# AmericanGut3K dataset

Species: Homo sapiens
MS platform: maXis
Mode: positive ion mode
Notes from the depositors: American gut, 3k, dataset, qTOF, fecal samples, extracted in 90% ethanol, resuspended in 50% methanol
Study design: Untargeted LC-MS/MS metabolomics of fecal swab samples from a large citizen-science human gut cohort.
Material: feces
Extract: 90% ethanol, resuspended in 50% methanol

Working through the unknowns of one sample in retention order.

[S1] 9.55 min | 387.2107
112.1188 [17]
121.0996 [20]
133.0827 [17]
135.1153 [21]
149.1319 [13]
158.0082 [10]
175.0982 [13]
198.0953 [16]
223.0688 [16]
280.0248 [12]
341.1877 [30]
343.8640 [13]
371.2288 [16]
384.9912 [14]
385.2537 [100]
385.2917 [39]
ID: Tentative composition C22H31N2O2S+. A better scan would help confirm this.

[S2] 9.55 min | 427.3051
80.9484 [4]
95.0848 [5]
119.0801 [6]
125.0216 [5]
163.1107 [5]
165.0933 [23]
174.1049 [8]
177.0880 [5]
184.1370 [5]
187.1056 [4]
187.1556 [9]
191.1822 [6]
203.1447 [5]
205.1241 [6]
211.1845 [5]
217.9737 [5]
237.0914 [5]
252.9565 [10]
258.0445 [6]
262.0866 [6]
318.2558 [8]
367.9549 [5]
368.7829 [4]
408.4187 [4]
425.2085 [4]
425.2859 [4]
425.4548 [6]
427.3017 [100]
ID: Tentative composition C22H44NaO6+. A better scan would help confirm this.

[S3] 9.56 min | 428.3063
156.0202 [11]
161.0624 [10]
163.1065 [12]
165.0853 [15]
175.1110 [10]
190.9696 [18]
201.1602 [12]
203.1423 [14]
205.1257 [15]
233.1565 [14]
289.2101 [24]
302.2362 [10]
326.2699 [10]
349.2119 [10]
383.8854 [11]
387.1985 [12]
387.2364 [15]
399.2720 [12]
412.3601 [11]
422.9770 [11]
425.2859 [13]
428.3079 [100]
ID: Tentative composition C22H44NaO6+. What was isolated is the M+1 isotope of that ion.

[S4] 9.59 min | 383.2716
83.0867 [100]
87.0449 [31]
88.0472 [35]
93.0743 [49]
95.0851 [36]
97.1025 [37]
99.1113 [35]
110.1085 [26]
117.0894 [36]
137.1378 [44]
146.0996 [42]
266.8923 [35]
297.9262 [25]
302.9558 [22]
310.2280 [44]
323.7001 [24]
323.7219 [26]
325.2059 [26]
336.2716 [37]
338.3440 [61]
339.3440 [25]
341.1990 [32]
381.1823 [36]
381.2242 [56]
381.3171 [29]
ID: Small ions: 95.0851 C7H11+, 87.0449 C4H7O2+. No confident formula. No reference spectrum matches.

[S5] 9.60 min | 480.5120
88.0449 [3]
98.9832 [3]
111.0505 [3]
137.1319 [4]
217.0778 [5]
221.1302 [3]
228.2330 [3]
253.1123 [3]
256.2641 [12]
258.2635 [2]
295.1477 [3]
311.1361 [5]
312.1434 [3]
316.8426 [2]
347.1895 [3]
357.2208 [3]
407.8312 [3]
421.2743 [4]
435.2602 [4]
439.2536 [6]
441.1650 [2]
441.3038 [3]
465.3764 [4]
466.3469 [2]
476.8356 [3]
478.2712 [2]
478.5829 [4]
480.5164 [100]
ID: Tentative composition C32H66NO+. A better scan would help confirm this.

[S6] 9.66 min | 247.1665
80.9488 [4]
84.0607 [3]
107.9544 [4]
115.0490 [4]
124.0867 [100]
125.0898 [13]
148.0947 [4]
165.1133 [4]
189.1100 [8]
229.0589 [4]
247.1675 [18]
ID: Composition C12H19N6+; not identified further. A better scan would help confirm this. Confidence 0.97.
Annotated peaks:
124.0867 = C6H10N3+
247.1675 = C12H19N6+ precursor

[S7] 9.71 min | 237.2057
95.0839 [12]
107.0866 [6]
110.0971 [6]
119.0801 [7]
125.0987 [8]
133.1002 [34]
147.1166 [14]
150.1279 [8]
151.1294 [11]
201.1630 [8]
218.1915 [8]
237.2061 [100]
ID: Tentative composition C15H26NO+. What was isolated is the M+1 isotope of that ion. Confidence 0.50.

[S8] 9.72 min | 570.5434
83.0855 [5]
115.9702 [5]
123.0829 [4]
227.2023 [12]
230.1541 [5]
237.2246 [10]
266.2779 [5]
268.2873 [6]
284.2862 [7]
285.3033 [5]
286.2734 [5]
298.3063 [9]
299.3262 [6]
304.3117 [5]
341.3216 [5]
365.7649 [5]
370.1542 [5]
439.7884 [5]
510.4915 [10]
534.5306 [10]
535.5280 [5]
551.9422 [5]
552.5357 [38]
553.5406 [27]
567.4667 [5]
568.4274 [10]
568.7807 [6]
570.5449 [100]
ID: Tentative composition C35H72NO4+.

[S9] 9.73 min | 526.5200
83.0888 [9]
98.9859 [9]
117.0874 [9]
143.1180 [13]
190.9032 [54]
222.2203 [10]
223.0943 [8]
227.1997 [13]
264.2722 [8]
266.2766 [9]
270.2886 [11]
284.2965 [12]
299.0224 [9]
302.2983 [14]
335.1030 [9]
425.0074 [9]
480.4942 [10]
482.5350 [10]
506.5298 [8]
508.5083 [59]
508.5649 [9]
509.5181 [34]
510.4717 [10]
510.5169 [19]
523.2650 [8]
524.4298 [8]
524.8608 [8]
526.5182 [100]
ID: Tentative composition C33H68NO3+.

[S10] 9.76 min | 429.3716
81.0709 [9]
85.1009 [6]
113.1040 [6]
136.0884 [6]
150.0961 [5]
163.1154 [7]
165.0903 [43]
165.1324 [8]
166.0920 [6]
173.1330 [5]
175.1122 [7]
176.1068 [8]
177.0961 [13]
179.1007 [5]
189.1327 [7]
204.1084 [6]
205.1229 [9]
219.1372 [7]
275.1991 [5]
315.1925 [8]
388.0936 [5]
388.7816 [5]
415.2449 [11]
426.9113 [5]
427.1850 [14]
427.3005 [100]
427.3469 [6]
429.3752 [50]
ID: Composition C29H49O2+; not identified further. A better scan would help confirm this.

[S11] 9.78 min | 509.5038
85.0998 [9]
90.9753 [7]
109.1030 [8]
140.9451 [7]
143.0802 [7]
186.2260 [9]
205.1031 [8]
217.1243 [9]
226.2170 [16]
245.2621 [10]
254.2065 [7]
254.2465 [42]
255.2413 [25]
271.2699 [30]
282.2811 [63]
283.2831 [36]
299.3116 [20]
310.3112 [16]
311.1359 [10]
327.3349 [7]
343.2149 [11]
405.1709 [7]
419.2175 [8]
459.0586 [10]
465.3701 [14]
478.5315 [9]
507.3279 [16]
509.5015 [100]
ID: Tentative composition C32H65N2O2+. A better scan would help confirm this.

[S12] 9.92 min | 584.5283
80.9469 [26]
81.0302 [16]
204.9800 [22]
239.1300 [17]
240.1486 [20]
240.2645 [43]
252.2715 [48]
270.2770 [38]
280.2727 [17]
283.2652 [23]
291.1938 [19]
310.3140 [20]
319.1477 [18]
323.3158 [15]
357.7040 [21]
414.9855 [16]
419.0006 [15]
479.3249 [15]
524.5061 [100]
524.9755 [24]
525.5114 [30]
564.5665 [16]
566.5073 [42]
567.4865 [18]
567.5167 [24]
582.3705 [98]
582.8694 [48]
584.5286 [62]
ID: Precursor loses C2H4O2 to 524.5061. No confident formula. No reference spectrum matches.

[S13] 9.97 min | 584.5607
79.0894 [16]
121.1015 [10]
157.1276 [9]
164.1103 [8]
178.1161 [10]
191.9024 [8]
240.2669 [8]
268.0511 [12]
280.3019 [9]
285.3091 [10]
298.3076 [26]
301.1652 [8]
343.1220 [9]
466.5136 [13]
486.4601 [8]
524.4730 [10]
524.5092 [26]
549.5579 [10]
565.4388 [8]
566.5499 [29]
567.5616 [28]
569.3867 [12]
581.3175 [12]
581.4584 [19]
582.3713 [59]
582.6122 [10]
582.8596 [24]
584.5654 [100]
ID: Precursor loses H2O to 566.5499. Small ions: 121.1015 C9H13+. No confident formula. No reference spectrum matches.

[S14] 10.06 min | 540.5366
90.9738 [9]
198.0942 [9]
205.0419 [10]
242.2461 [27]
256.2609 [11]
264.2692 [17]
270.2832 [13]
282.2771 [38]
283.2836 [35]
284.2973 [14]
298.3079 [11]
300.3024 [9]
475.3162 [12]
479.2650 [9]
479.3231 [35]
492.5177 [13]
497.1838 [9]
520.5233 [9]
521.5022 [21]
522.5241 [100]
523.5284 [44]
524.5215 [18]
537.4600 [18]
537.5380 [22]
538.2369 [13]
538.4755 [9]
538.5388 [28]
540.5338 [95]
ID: Composition C34H70NO3+; not identified further.

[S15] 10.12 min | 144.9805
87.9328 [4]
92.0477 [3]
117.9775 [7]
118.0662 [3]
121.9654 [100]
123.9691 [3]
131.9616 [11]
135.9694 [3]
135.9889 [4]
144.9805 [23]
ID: Likely inorganic or metal-containing ion. Confidence 0.80.
